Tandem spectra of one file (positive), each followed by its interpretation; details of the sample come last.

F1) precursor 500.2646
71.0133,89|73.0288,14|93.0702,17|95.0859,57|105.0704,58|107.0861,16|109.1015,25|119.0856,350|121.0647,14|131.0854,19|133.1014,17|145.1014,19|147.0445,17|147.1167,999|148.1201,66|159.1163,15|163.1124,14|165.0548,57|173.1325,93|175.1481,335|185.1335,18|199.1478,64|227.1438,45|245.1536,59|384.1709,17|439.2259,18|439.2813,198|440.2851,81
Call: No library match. Formula: undetermined. By mass alone: 173.1325 C13H17+, 147.1167 C11H15+, 119.0856 C9H11+, 105.0704 C8H9+, 95.0859 C7H11+, 71.0133 C3H3O2+. Retention time: 318 s.

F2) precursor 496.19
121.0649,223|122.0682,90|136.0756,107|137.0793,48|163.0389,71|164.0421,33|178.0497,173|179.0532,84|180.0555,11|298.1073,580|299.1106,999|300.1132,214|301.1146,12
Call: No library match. Formula: undetermined. By mass alone: 121.0649 C8H9O+. Retention time: 319 s.

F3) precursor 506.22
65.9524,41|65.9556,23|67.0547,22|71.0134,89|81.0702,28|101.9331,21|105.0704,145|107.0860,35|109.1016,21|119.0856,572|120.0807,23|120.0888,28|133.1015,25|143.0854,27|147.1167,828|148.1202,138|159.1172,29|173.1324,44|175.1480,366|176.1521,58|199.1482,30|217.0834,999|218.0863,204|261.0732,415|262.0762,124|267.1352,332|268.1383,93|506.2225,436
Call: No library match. Formula: undetermined. By mass alone: 147.1167 C11H15+, 119.0856 C9H11+, 105.0704 C8H9+, 71.0134 C3H3O2+. Retention time: 319 s.

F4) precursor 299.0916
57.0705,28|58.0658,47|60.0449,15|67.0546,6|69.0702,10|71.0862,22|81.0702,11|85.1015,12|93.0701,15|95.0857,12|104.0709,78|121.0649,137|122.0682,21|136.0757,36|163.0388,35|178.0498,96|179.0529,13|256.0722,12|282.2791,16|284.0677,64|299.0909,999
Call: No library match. Formula: undetermined. By mass alone: 136.0757 C8H10NO+, 121.0649 C8H9O+, 104.0709 C4H10NO2+, 95.0857 C7H11+, 93.0701 C7H9+, 85.1015 C6H13+, 81.0702 C6H9+, 71.0862 C5H11+, 69.0702 C5H9+, 60.0449 C2H6NO+, 58.0658 C3H8N+, 57.0705 C4H9+. Possible markers: 136.0757 (tyrosine immonium). Retention time: 321 s.

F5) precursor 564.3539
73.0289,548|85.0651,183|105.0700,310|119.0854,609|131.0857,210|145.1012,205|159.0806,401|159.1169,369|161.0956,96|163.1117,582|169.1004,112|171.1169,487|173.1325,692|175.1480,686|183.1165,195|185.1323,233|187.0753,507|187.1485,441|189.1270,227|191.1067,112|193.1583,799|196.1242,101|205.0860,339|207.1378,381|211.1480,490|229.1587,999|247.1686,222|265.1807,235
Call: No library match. Formula: undetermined. By mass alone: 173.1325 C13H17+, 171.1169 C13H15+, 159.1169 C12H15+, 145.1012 C11H13+, 131.0857 C10H11+, 119.0854 C9H11+, 105.0700 C8H9+, 85.0651 C5H9O+, 73.0289 C3H5O2+. Retention time: 323 s.

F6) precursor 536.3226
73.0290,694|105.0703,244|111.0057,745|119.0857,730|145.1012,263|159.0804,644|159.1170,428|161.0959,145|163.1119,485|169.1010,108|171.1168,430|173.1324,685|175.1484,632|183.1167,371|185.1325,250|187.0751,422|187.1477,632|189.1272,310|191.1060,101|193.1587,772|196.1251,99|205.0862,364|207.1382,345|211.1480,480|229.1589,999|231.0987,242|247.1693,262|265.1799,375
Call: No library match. Formula: undetermined. By mass alone: 173.1324 C13H17+, 171.1168 C13H15+, 169.1010 C13H13+, 163.1119 C11H15O+, 159.1170 C12H15+, 145.1012 C11H13+, 119.0857 C9H11+, 105.0703 C8H9+, 73.0290 C3H5O2+. Retention time: 323 s.

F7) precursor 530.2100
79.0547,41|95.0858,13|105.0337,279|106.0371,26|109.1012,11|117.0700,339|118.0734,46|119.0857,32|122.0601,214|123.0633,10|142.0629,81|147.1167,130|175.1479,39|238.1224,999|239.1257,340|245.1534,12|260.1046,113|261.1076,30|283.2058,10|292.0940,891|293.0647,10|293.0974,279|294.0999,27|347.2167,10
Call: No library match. Formula: undetermined. By mass alone: 147.1167 C11H15+, 122.0601 C7H8NO+, 117.0700 C9H9+. Retention time: 325 s.

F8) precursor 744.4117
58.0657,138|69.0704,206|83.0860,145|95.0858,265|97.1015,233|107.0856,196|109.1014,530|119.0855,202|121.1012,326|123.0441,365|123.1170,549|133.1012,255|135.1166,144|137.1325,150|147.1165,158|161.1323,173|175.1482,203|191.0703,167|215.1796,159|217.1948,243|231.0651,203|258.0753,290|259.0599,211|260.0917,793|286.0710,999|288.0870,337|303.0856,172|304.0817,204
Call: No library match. Formula: undetermined. By mass alone: 161.1323 C12H17+, 147.1165 C11H15+, 137.1325 C10H17+, 135.1166 C10H15+, 133.1012 C10H13+, 123.1170 C9H15+, 123.0441 C7H7O2+, 119.0855 C9H11+, 109.1014 C8H13+, 107.0856 C8H11+, 97.1015 C7H13+, 95.0858 C7H11+, 83.0860 C6H11+, 69.0704 C5H9+, 58.0657 C3H8N+. Retention time: 327 s.

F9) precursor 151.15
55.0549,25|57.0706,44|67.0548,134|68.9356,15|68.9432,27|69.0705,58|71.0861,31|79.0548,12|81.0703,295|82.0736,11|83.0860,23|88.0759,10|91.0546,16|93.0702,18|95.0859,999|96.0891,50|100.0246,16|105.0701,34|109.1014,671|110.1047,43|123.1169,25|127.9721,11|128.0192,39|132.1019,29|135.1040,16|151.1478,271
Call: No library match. Formula: undetermined. By mass alone: 109.1014 C8H13+, 95.0859 C7H11+, 81.0703 C6H9+, 69.0705 C5H9+, 67.0548 C5H7+. Retention time: 328 s.

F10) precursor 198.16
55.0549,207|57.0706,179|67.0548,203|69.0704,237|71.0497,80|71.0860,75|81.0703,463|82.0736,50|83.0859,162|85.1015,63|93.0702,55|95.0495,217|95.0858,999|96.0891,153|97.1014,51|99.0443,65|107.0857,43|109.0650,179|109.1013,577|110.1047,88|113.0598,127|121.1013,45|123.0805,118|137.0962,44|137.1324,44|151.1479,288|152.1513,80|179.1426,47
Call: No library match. Formula: undetermined. By mass alone: 151.1479 C11H19+, 123.0805 C8H11O+, 109.1013 C8H13+, 109.0650 C7H9O+, 97.1014 C7H13+, 95.0858 C7H11+, 95.0495 C6H7O+, 93.0702 C7H9+, 85.1015 C6H13+, 83.0859 C6H11+, 81.0703 C6H9+, 71.0860 C5H11+, 71.0497 C4H7O+, 69.0704 C5H9+, 67.0548 C5H7+, 57.0706 C4H9+, 55.0549 C4H7+. Retention time: 329 s.

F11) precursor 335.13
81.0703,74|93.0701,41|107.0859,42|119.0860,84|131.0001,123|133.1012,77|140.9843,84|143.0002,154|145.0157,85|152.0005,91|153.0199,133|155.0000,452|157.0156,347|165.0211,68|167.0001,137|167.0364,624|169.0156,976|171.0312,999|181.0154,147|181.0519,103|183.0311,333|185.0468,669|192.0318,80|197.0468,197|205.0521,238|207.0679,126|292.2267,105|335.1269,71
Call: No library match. Formula: undetermined. By mass alone: 133.1012 C10H13+, 119.0860 C9H11+, 81.0703 C6H9+. Retention time: 329 s.

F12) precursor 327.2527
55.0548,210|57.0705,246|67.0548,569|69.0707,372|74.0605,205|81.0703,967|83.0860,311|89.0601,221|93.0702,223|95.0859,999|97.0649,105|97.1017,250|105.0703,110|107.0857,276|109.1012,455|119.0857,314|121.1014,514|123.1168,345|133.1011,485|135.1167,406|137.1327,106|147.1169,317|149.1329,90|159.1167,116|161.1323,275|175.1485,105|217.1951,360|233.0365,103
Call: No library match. Formula: undetermined. By mass alone: 149.1329 C11H17+, 137.1327 C10H17+, 135.1167 C10H15+, 123.1168 C9H15+, 119.0857 C9H11+, 109.1012 C8H13+, 107.0857 C8H11+, 105.0703 C8H9+, 97.1017 C7H13+, 97.0649 C6H9O+, 95.0859 C7H11+, 93.0702 C7H9+, 89.0601 C4H9O2+, 83.0860 C6H11+, 81.0703 C6H9+, 74.0605 C3H8NO+, 69.0707 C5H9+, 67.0548 C5H7+, 57.0705 C4H9+, 55.0548 C4H7+. Possible markers: 89.0601 (polyethylene glycol unit). Retention time: 330 s.

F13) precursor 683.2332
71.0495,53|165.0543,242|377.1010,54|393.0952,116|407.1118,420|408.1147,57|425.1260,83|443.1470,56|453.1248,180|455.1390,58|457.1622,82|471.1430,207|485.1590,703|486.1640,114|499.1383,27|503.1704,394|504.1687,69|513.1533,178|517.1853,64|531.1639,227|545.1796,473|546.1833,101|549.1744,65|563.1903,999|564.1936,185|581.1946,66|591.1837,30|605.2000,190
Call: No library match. Formula: undetermined. By mass alone: 71.0495 C4H7O+. Retention time: 333 s.

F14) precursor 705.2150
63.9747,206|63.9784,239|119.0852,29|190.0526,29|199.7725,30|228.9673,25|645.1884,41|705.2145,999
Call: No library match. Formula: undetermined. By mass alone: 119.0852 C9H11+. Retention time: 333 s.

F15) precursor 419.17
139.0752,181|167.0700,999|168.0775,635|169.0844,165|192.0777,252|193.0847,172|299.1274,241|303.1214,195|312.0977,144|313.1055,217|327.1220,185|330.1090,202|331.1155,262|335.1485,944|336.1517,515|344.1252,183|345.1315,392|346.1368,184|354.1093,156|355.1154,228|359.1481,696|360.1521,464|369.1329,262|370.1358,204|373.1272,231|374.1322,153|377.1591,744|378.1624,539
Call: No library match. Formula: undetermined. Retention time: 333 s.

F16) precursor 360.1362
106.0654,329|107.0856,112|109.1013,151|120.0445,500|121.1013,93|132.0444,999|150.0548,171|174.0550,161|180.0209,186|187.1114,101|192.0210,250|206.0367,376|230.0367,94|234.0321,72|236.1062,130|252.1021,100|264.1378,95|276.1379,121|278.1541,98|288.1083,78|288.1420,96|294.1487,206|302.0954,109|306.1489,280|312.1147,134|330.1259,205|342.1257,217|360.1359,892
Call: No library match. Formula: undetermined. By mass alone: 109.1013 C8H13+, 107.0856 C8H11+, 106.0654 C7H8N+. Retention time: 334 s.

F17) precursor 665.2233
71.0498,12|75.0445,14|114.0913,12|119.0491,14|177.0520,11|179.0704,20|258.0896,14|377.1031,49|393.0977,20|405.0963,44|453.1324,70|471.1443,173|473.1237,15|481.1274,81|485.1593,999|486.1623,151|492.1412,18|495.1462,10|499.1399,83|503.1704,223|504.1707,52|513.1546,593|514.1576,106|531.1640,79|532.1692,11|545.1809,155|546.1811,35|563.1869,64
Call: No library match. Formula: undetermined. Retention time: 335 s.

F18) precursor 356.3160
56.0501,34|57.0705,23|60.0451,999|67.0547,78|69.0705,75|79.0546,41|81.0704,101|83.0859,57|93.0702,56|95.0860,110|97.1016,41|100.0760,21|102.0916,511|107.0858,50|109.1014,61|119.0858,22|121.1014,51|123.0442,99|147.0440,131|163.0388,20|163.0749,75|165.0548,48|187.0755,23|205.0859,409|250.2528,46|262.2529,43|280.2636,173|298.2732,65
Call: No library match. Formula: undetermined. By mass alone: 123.0442 C7H7O2+, 109.1014 C8H13+, 102.0916 C5H12NO+, 95.0860 C7H11+, 93.0702 C7H9+, 83.0859 C6H11+, 81.0704 C6H9+, 69.0705 C5H9+, 67.0547 C5H7+, 60.0451 C2H6NO+. Retention time: 335 s.

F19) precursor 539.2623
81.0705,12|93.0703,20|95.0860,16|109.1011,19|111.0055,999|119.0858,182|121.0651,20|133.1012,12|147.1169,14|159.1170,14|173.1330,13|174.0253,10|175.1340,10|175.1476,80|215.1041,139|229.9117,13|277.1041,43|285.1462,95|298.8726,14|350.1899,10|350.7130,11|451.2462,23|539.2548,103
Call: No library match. Formula: undetermined. By mass alone: 119.0858 C9H11+. Retention time: 337 s.

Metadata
Organism or sample type: Euphorbiaceae
Acquired on: Q-Exactive Plus
Preparation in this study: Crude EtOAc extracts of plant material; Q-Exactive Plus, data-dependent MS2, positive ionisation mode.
Setting: New Caledonia
Method: Q-Exactive Plus, ddMS2, positive mode
Material: plant crude extract
Extract: ethyl acetate
Title: New Caledonian Euphorbiaceae part1
